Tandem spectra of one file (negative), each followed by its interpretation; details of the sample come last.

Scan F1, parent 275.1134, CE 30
(231.2118 31) (152.0491 26) (143.0721 42)[C7H11O3-] (109.0258 27) (87.0089 31)[C3H3O3-] (59.0140 100)[C2H3O2-]
Best ion formula, uncertain: C12H19O7-. The spectrum may be mixed. It comes off at 189 s.

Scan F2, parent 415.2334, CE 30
(224.9686 17) (99.0445 17)[C5H7O2-] (87.0090 24)[C3H3O3-] (59.0138 100)[C2H3O2-]
Best ion formula, uncertain: C21H35O8-. The spectrum may be mixed. It comes off at 189 s.

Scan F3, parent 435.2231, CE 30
(171.0664 7)[C8H11O4-] (168.1522 7) (97.0658 9)[C6H9O-] (59.0138 100)[C2H3O2-] (57.0346 9)[C3H5O-]
Best ion formula, uncertain: C20H35O10-. The spectrum may be mixed. It comes off at 190 s.

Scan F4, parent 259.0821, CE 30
(259.0841 44)[precursor] (87.0085 100)[C3H3O3-] (59.0138 87)[C2H3O2-] (52.0112 20)
Composition C11H15O7-; not identified further. This scan alone may not settle the call. The spectrum may be mixed. It comes off at 190 s.

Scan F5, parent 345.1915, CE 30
(259.8765 16) (155.0735 19) (113.0608 26)[C6H9O2-] (87.0088 27)[C3H3O3-] (59.0139 100)[C2H3O2-]
Best ion formula, uncertain: C17H29O7-. The spectrum may be mixed. It comes off at 190 s.

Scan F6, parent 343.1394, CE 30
(237.7669 26) (87.0085 42)[C3H3O3-] (59.0139 100)[C2H3O2-]
Best ion formula, uncertain: C16H23O8-. The spectrum may be mixed. It comes off at 190 s.

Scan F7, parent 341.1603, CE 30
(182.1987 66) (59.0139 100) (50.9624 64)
Best ion formula, uncertain: C17H25O7-. The spectrum may be mixed. It comes off at 190 s.

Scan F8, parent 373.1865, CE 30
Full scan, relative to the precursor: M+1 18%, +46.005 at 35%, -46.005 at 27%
(314.2688 30) (161.8508 20) (113.0609 29)[C6H9O2-] (87.0089 46)[C3H3O3-] (59.0138 100)[C2H3O2-]
Best ion formula, uncertain: C18H29O8-. It comes off at 190 s.

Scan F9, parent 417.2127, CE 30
(97.0663 16)[C6H9O-] (87.0088 16)[C3H3O3-] (68.9235 15) (64.0653 15) (59.0139 100)[C2H3O2-]
Composition C20H33O9-; not identified further. This scan alone may not settle the call. The spectrum may be mixed. It comes off at 191 s.

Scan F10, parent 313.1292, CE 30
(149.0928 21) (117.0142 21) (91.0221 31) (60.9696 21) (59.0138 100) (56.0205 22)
Best ion formula, uncertain: C15H21O7-. This scan alone may not settle the call. The spectrum may be mixed. It comes off at 191 s.

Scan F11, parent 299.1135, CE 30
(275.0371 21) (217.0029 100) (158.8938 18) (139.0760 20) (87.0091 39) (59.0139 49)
Composition C14H19O7-; not identified further. This scan alone may not settle the call. The spectrum may be mixed. It comes off at 191 s.

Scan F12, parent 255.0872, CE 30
(195.8595 100) (87.0082 100)[C3H3O3-]
Composition C12H15O6-; not identified further. This scan alone may not settle the call. The spectrum may be mixed. It comes off at 191 s.

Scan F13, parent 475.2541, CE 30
(342.0681 20) (177.9986 17) (97.0658 25)[C6H9O-] (89.0128 18) (87.0087 20)[C3H3O3-] (61.9887 21) (59.0138 100)[C2H3O2-]
Composition C23H39O10-; not identified further. This scan alone may not settle the call. The spectrum may be mixed. It comes off at 191 s.

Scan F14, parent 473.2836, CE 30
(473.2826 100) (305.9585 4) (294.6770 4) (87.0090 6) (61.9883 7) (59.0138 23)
Tentative formulas, best first: C27H41N2O3S- (score 0.56, explains 71%). Under C27H41N2O3S-: fragments: 87.0090 C3H3O3-, 59.0138 C2H3O2-. The spectrum may be mixed. It comes off at 191 s.

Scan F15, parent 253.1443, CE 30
(209.1557 100)[C13H21O2-] (171.1026 31)[C9H15O3-] (74.0424 25)
C14H21O4-; most likely C14H22O4 as [M-H]-. No structure assigned. The spectrum may be mixed. It comes off at 191 s.
Possible structures for C14H22O4 [M-H]- (probability): C=C1C(=O)OC(CCCCCCCC)C1C(=O)O (0.26); 4-methyl-2-octyl-5-oxo-2H-furan-3-carboxylic acid, CCCCCCCCC1OC(=O)C(C)=C1C(=O)O (0.04); not listed (0.70)

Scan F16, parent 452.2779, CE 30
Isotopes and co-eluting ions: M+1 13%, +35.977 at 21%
(452.2791 13)[precursor] (363.6566 7) (255.2608 9) (255.2325 100)[C16H31O2-] (190.9547 8) (61.9881 16)
Best ion formula, uncertain: C21H43NO7P-. Class: Glycerophospholipids. It comes off at 191 s.

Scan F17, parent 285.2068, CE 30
(285.2080 100)[precursor] (66.0758 21) (59.0138 55)[C2H3O2-]
Composition C16H29O4-; not identified further. This scan alone may not settle the call. The spectrum may be mixed. It comes off at 191 s.

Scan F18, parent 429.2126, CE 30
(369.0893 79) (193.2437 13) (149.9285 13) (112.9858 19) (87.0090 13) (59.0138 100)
Best ion formula, uncertain: C21H33O9-. This scan alone may not settle the call. Some main peaks are unassigned, so the spectrum may be mixed. The spectrum may be mixed. It comes off at 191 s.

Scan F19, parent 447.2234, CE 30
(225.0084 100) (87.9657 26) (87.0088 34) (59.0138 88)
Best ion formula, uncertain: C21H35O10-. This scan alone may not settle the call. Some main peaks are unassigned, so the spectrum may be mixed. The spectrum may be mixed. It comes off at 191 s.

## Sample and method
Source: Caenorhabditis elegans
Acquired on: Thermo Orbitrap ID-X Tribrid
Method: negative mode lipidomics, C18
Genotype: osm-8(dr170) mutant
Material: whole worms (day 1 adults)
Time: day 1 adult
Medium: NGM plates with OP50, 51 mM NaCl
Sample: sample source: C.Elegans tissue
Dataset: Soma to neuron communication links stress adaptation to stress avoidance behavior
